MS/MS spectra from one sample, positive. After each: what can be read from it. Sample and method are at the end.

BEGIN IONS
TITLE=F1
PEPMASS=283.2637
111.082 19 C7H11O+ (C11H24O lost)
121.097 14
125.136 13
135.114 13
138.138 12
177.162 11
213.185 12 C13H25O2+ (C5H10 lost)
219.210 55 C16H27+ (C2H8O2 lost)
237.221 92 C16H29O+ (C2H6O lost)
283.261 100 C18H35O2+ (precursor)
END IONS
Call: Probably FA 16:1 ethyl ester, C18H34O2, as [M+H]+. Estimated probability 0.75. RT 506 s.

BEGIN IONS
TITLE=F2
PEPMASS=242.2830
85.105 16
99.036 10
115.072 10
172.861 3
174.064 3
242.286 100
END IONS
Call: Tentative composition C16H36N+. RT 509 s.

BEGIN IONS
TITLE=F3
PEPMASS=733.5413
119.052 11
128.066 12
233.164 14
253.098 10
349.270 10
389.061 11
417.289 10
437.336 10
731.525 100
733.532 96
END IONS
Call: Unknown. RT 512 s.

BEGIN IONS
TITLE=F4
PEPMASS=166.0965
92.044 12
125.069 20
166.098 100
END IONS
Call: Tentative composition C8H12N3O+. A better scan would help confirm this. RT 530 s.

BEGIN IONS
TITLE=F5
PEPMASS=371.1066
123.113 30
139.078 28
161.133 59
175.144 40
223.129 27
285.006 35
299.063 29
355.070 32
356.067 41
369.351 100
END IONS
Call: Low-mass fragments fit 161.133 C12H17+. RT 567 s.

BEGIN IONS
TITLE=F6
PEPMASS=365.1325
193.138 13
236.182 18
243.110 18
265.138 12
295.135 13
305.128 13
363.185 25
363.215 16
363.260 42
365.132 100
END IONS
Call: Tentative composition C20H22NaO5+. Another ion of the same compound would help confirm this. RT 589 s.

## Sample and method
Organism: Homo sapiens
Instrument: maXis
Preparation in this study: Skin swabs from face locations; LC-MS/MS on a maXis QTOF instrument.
Sample: treatment: no cleanser (washout, water only); time: end of washout, week 4; material: facial skin swab
Project: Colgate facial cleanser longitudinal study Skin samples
